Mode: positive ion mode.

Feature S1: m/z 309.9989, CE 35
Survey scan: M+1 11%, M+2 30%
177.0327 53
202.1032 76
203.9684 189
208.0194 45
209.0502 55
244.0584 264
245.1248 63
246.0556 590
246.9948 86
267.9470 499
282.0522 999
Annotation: Likely inorganic or metal-containing ion. This scan alone may not settle the call. tR 5.2 min.

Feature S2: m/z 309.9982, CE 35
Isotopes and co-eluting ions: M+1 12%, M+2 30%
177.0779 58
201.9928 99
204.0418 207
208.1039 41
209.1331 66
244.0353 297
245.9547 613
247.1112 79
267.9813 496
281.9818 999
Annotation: Likely inorganic or metal-containing ion. This scan alone may not settle the call. tR 4.9 min.

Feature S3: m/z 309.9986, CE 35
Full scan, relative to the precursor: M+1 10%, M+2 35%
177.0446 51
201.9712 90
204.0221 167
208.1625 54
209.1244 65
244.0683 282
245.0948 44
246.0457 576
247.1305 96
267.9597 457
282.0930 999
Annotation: Likely inorganic or metal-containing ion. This scan alone may not settle the call. tR 5.0 min.

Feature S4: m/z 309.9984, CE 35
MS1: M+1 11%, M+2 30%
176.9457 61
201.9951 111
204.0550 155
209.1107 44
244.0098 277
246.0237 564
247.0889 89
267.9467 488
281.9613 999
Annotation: Likely inorganic or metal-containing ion. This scan alone may not settle the call. tR 5.0 min.

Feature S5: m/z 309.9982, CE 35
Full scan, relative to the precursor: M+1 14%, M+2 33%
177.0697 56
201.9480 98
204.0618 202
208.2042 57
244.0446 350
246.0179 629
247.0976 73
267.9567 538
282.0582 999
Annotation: Likely inorganic or metal-containing ion. This scan alone may not settle the call. tR 5.1 min.

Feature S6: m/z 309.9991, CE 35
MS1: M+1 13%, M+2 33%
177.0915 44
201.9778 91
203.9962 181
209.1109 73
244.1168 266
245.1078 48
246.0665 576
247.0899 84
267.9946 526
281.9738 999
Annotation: Likely inorganic or metal-containing ion. This scan alone may not settle the call. tR 5.2 min.

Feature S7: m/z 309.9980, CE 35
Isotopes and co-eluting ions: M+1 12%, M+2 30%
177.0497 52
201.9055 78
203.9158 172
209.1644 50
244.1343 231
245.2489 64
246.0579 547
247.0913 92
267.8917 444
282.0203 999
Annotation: Likely inorganic or metal-containing ion. This scan alone may not settle the call. tR 5.2 min.

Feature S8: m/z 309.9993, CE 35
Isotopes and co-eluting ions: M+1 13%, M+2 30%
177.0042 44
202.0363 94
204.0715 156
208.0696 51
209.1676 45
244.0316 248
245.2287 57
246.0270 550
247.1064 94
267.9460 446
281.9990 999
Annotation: Likely inorganic or metal-containing ion. This scan alone may not settle the call. tR 5.0 min.

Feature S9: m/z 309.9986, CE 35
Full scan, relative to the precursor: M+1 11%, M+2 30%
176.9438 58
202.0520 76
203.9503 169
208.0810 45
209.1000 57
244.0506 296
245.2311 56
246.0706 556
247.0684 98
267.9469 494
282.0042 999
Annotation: Likely inorganic or metal-containing ion. This scan alone may not settle the call. tR 4.9 min.

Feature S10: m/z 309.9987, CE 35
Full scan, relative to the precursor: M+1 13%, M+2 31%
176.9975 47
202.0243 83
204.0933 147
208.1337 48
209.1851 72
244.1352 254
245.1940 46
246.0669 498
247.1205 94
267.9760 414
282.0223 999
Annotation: Likely inorganic or metal-containing ion. This scan alone may not settle the call. tR 5.3 min.

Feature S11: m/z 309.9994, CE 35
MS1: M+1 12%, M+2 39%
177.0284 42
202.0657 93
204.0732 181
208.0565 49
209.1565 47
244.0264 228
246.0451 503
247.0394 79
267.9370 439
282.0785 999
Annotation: Likely inorganic or metal-containing ion. This scan alone may not settle the call. tR 5.0 min.

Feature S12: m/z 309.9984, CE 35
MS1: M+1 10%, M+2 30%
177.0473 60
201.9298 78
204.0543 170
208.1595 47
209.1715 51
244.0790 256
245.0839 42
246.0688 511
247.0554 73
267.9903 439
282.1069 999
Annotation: Likely inorganic or metal-containing ion. This scan alone may not settle the call. tR 5.2 min.

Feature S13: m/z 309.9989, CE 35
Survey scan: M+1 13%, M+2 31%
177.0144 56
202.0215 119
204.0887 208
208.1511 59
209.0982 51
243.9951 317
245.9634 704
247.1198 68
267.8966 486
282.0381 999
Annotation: Likely inorganic or metal-containing ion. This scan alone may not settle the call. tR 4.8 min.

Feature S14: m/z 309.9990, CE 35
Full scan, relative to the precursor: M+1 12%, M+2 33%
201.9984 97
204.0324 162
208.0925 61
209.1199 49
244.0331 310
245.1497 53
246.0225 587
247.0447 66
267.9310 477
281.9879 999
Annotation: Likely inorganic or metal-containing ion. This scan alone may not settle the call. tR 4.9 min.

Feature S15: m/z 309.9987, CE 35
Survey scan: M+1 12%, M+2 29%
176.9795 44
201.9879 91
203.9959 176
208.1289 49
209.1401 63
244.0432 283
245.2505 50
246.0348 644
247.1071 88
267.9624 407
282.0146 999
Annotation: Likely inorganic or metal-containing ion. This scan alone may not settle the call. tR 5.1 min.

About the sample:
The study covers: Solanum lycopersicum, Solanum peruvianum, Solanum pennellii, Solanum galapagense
Instrument: LTQ-FT (Thermo Fisher Scientific)
This injection: organism: Solanum galapagense; cultivar: LA1408; tissue: fruit
Title: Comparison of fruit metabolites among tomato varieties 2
